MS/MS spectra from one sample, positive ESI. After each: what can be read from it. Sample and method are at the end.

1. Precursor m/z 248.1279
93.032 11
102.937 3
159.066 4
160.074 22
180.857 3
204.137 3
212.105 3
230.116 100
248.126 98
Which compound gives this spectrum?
No confident formula. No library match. It comes off at 18.6 min.

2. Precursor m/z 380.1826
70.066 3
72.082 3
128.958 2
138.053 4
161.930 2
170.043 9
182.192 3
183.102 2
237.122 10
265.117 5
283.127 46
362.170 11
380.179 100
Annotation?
By mass alone: 72.082 C4H10N+, 70.066 C4H8N+. No confident formula. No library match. It comes off at 18.6 min.

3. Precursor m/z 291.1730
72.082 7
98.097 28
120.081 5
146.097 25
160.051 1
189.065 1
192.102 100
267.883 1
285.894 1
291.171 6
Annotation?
By mass alone: 98.097 C6H12N+, 72.082 C4H10N+. No confident formula. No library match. It comes off at 18.5 min.

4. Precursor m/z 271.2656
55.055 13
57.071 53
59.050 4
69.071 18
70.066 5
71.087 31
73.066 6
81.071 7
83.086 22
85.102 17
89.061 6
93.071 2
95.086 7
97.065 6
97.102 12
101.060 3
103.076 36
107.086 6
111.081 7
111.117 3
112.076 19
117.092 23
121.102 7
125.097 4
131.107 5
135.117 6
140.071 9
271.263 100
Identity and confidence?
By mass alone: 97.102 C7H13+, 89.061 C4H9O2+, 85.102 C6H13+, 83.086 C6H11+, 71.087 C5H11+, 70.066 C4H8N+, 69.071 C5H9+, 59.050 C3H7O+, 57.071 C4H9+, 55.055 C4H7+. No confident formula. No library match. It comes off at 18.6 min.

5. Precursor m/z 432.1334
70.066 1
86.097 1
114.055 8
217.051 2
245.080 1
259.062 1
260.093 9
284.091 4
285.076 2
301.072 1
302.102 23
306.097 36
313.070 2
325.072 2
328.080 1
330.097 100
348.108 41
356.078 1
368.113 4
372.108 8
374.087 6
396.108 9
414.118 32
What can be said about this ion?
No confident formula. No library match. It comes off at 18.5 min.

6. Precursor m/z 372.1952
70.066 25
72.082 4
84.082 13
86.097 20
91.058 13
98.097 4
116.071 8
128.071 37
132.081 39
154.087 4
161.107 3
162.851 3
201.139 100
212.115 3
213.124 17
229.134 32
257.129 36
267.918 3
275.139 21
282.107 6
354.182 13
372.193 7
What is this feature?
By mass alone: 116.071 C5H10NO2+, 86.097 C5H12N+, 84.082 C5H10N+, 70.066 C4H8N+. Commonly read as 86.097 (leucine or isoleucine immonium), 70.066 (proline immonium), though other structures fit. No confident formula. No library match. It comes off at 18.5 min.

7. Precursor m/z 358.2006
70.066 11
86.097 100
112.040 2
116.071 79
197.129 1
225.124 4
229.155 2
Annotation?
By mass alone: 116.071 C5H10NO2+, 86.097 C5H12N+, 70.066 C4H8N+. Commonly read as 86.097 (leucine or isoleucine immonium), though other structures fit. No confident formula. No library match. It comes off at 18.6 min.

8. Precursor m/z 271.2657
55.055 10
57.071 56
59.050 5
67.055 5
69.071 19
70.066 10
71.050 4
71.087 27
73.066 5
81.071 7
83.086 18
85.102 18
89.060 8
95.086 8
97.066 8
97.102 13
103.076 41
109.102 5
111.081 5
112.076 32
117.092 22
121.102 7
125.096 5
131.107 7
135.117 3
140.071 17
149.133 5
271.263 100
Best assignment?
By mass alone: 97.102 C7H13+, 89.060 C4H9O2+, 85.102 C6H13+, 83.086 C6H11+, 71.087 C5H11+, 70.066 C4H8N+, 69.071 C5H9+, 67.055 C5H7+, 59.050 C3H7O+, 57.071 C4H9+, 55.055 C4H7+. Commonly read as 70.066 (proline immonium), though other structures fit. No confident formula. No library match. It comes off at 18.6 min.

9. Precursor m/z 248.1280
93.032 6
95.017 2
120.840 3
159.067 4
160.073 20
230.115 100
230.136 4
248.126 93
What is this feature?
No confident formula. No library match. It comes off at 18.6 min.

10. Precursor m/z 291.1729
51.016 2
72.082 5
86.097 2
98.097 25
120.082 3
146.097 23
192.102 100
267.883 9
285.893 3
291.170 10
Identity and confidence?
By mass alone: 98.097 C6H12N+, 72.082 C4H10N+. No confident formula. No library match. It comes off at 18.6 min.

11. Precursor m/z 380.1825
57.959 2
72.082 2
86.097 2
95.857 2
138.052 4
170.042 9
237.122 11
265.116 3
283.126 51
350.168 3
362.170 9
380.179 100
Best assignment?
No confident formula. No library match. It comes off at 18.6 min.

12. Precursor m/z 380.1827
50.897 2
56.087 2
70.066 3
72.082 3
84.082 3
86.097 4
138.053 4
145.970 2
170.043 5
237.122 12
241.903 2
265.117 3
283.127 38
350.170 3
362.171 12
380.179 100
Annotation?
By mass alone: 86.097 C5H12N+, 84.082 C5H10N+, 72.082 C4H10N+, 70.066 C4H8N+. No confident formula. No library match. It comes off at 18.6 min.

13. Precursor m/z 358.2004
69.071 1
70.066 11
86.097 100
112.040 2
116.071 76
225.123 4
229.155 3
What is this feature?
By mass alone: 116.071 C5H10NO2+, 86.097 C5H12N+, 70.066 C4H8N+. Commonly read as 86.097 (leucine or isoleucine immonium), though other structures fit. No confident formula. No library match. It comes off at 18.6 min.

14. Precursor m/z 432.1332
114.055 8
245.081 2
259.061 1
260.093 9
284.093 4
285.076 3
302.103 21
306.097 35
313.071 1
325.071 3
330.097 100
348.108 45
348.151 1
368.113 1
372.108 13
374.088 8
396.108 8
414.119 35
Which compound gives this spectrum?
No confident formula. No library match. It comes off at 18.6 min.

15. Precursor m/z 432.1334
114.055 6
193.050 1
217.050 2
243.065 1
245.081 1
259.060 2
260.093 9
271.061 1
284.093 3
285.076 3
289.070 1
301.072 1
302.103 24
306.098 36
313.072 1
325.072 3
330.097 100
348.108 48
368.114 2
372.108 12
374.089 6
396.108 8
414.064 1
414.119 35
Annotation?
No confident formula. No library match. It comes off at 18.6 min.

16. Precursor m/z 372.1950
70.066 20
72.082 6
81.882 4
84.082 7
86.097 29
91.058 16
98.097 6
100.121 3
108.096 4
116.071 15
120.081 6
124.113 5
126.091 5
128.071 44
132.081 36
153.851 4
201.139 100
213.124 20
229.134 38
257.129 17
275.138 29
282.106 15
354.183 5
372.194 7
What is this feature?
By mass alone: 116.071 C5H10NO2+, 98.097 C6H12N+, 86.097 C5H12N+, 84.082 C5H10N+, 72.082 C4H10N+, 70.066 C4H8N+. Commonly read as 86.097 (leucine or isoleucine immonium), 70.066 (proline immonium), though other structures fit. No confident formula. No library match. It comes off at 18.6 min.

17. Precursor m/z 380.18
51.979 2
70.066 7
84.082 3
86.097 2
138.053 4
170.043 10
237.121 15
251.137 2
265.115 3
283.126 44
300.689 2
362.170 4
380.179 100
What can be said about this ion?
By mass alone: 84.082 C5H10N+, 70.066 C4H8N+. Commonly read as 70.066 (proline immonium), though other structures fit. No confident formula. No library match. It comes off at 18.5 min.

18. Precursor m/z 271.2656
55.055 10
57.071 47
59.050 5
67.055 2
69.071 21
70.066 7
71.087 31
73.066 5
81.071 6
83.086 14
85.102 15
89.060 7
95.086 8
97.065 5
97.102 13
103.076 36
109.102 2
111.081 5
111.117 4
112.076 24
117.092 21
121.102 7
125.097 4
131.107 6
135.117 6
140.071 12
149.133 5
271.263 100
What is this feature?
By mass alone: 111.117 C8H15+, 97.102 C7H13+, 89.060 C4H9O2+, 85.102 C6H13+, 83.086 C6H11+, 71.087 C5H11+, 70.066 C4H8N+, 69.071 C5H9+, 67.055 C5H7+, 59.050 C3H7O+, 57.071 C4H9+, 55.055 C4H7+. Commonly read as 70.066 (proline immonium), though other structures fit. No confident formula. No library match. It comes off at 18.6 min.

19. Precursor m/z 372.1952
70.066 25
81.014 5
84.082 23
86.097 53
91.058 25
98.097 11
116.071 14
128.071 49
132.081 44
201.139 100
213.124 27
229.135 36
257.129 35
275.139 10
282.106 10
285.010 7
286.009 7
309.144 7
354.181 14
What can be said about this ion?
By mass alone: 116.071 C5H10NO2+, 98.097 C6H12N+, 86.097 C5H12N+, 84.082 C5H10N+, 70.066 C4H8N+. Commonly read as 86.097 (leucine or isoleucine immonium), 84.082 (lysine or pipecolate immonium), 70.066 (proline immonium), though other structures fit. No confident formula. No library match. It comes off at 18.6 min.

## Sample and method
Organism or sample type: Streptomyces coelicolor
Acquired on: Diones UltiMate 3000
Study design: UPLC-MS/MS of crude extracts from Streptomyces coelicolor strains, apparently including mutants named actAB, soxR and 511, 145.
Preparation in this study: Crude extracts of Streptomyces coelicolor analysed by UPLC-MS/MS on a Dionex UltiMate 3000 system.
Project: Streptomyces data August 2019
